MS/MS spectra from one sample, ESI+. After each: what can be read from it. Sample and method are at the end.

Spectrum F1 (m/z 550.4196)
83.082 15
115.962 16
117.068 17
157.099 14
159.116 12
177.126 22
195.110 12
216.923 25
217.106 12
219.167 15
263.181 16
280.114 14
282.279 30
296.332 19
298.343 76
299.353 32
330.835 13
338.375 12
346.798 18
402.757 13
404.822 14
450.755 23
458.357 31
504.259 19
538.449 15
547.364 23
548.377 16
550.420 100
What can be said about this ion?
Ion formula probably C29H61NO6P+. This spectrum alone may not be enough to confirm it. Retention time: 552 s.

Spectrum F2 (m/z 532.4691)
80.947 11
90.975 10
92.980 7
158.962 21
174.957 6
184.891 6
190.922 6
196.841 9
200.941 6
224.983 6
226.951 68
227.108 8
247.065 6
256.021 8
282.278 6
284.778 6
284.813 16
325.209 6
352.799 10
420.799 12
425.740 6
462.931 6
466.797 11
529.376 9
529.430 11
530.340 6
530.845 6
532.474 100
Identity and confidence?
The ion is C32H63NNaO3+. This ion alone may not settle the call. Retention time: 552 s.

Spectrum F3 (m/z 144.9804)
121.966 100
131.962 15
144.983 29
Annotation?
Likely inorganic or metal-containing ion. (p = 0.80). Retention time: 554 s.

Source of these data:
Organism: Homo sapiens
Mass spectrometer: impact
Study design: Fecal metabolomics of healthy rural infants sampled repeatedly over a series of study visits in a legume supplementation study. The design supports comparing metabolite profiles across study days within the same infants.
Sample metadata: extract: ethanol-water (9:1); material: feces; time: day 6; clinical group: healthy; method: C18 reverse phase, ESI positive, Maxis Impact HD
Data set: Malawi Legume Study
